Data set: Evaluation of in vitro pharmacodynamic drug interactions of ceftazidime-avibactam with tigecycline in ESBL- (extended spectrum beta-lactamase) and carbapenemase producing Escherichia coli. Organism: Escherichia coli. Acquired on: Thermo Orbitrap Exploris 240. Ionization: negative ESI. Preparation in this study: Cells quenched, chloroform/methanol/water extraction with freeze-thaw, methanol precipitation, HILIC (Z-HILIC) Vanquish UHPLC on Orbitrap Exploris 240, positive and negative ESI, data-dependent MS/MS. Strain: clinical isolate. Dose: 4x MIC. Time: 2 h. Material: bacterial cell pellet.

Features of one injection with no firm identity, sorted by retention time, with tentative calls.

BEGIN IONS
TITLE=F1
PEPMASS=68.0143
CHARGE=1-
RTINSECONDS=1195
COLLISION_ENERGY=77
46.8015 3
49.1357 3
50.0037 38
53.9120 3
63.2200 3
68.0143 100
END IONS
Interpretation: Likely formula C3H3NO ([M-H]-, ion C3H2NO-). A better scan would help confirm this.
Annotated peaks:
50.0037 C3N-
68.0143 precursor

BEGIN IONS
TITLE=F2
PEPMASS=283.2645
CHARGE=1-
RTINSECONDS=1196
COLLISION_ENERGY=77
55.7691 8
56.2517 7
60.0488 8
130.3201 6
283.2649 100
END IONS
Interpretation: Composition C18H35O2-; not identified further. A better scan would help confirm this.

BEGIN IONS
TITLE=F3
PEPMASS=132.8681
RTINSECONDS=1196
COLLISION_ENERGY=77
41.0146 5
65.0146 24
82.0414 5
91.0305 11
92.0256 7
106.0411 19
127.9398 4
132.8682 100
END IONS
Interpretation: Not annotated. The spectrum may be mixed.

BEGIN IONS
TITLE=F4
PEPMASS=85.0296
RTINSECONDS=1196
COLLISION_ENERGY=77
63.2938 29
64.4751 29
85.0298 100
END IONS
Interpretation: Composition C4H5O2-; not identified further. A better scan would help confirm this.

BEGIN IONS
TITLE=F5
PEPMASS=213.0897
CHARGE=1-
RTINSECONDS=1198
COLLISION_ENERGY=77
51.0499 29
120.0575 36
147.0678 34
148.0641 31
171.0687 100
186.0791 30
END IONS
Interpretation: Likely formula C10H10N6 ([M-H]-, ion C10H9N6-). A better scan would help confirm this.
Annotated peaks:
120.0575 C6H6N3-
147.0678 C7H7N4-
171.0687 C9H7N4-
186.0791 C9H8N5-

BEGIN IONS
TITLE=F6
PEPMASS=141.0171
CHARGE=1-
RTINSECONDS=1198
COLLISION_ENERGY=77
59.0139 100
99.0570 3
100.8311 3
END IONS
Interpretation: Best ion formula, uncertain: C4H6NaO4-. Another ion of the same compound would help confirm this.
Annotated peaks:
59.0139 C2H3O2-

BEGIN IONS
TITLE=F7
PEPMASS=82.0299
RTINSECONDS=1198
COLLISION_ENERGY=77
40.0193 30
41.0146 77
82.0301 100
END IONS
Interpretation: Composition C4H4NO-; not identified further. Possibly formed in the source.

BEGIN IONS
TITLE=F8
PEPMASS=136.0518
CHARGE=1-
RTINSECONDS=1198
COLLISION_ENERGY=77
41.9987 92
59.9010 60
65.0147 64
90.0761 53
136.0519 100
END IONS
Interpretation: Likely formula C6H7N3O ([M-H]-, ion C6H6N3O-).
Annotated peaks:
41.9987 CNO-
65.0147 C3HN2-
136.0519 precursor

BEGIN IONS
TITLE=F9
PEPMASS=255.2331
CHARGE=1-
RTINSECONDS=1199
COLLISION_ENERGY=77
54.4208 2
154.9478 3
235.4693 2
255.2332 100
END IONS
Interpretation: Composition C16H31O2-; not identified further. A better scan would help confirm this.

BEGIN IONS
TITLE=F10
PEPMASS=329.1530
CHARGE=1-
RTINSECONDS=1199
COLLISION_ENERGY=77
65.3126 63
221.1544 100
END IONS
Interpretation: Best ion formula, uncertain: C17H26ClO4-. A better scan would help confirm this.
Annotated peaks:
221.1544 C14H21O2-

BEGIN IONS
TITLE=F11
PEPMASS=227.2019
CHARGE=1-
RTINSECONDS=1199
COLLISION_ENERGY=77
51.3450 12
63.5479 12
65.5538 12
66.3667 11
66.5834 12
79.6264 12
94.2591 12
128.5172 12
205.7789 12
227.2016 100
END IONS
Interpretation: Best ion formula, uncertain: C14H27O2-. A better scan would help confirm this. Some main peaks are unassigned, so the spectrum may be mixed.

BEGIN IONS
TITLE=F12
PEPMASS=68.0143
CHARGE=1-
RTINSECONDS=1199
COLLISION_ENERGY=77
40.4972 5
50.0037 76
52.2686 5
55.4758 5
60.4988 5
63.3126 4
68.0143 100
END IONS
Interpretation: Likely formula C3H3NO ([M-H]-, ion C3H2NO-). A better scan would help confirm this.
Annotated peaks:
50.0037 C3N-
68.0143 precursor
Possible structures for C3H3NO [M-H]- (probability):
2-aminocycloprop-2-en-1-one, Nc1cc1=O 12%
Propiolamide, C#CC(N)=O 5%
2-hydroxyprop-2-enenitrile, C=C(O)C#N 3%
other 80%

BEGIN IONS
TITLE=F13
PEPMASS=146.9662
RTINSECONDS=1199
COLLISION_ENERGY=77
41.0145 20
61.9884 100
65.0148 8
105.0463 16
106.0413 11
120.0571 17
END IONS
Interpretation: Not annotated. The spectrum may be mixed.
